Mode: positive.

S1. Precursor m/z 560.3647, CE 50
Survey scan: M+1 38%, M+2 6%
[70.0651]=999 C4H8N+
[74.0602]=45 C3H8NO+
[86.0965]=170 C5H12N+
[116.0705]=92 C5H10NO2+
[187.1441]=179 C9H19N2O2+
[215.1399]=45
[229.1549]=292 C11H21N2O3+
Interpretation: Ion formula probably C26H50N5O8+. This ion alone may not settle the call. (p = 0.53). Retention time: 4.7 min.

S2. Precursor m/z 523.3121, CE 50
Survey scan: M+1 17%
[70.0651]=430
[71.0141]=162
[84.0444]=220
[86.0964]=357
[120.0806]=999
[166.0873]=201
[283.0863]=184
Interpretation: Low-mass fragments fit 120.0806 C8H10N+, 86.0964 C5H12N+, 84.0444 C4H6NO+, 70.0651 C4H8N+. Often a marker: 120.0806 (phenylalanine immonium), 86.0964 (leucine or isoleucine immonium), 84.0444 (glutamate or glutamine fragment); isomers are possible. Retention time: 4.7 min.

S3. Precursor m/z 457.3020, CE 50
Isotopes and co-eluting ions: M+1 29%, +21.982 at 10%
[59.9369]=111
[70.0649]=999 C4H8N+
[86.0963]=264 C5H12N+
[190.7988]=115
[229.1542]=122 C11H21N2O3+
[274.3292]=123
[423.9298]=112
Interpretation: Ion formula probably C22H41N4O6+. (p = 0.73). Retention time: 4.7 min.
Structure candidates for C11H20N2O3 [2M+H]+, most likely first: 0.12 Pro-ile, CCC(C)C(NC(=O)C1CCCN1)C(=O)O; 0.03 Leucylproline, CC(C)CC(N)C(=O)N1CCCC1C(=O)O; 0.85 not listed

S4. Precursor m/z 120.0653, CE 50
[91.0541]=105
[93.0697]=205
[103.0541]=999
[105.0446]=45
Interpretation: The ion is C4H10NO3+. A better scan would help confirm this. The spectrum may be mixed. Retention time: 4.7 min.

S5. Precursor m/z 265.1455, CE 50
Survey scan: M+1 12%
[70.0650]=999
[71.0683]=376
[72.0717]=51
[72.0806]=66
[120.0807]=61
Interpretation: Ion formula probably C14H19N2O3+. What was isolated is the M+2 isotope of that ion. (p = 0.71). Retention time: 4.7 min.

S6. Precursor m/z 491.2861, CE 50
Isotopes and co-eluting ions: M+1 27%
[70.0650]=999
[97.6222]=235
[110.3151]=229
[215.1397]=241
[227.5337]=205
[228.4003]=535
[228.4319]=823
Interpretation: The ion is C25H39N4O6+. A better scan would help confirm this. Much of the strong signal is not assigned to this ion. Retention time: 4.7 min.

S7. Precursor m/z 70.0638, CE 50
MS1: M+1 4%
[41.0386]=8 C3H5+ (CH3N lost)
[43.0542]=11 C3H7+ (HCN lost)
[68.0494]=7
[70.0650]=999 precursor
Interpretation: Ion formula probably C4H8N+. (p = 0.88). Retention time: 4.7 min.

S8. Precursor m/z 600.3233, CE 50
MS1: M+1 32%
[70.0649]=999 C4H8N+
[86.0966]=195 C5H12N+
[116.0709]=233 C5H10NO2+
[229.1552]=280 C11H21N2O3+
Interpretation: Ion formula probably C27H46N5O10+. (p = 0.72). Retention time: 4.8 min.

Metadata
Organism: Escherichia coli
Instrument: Thermo Orbitrap Exploris 240
Time: 2 h
Material: culture supernatant
Treatment: untreated growth control
Strain: clinical isolate
Run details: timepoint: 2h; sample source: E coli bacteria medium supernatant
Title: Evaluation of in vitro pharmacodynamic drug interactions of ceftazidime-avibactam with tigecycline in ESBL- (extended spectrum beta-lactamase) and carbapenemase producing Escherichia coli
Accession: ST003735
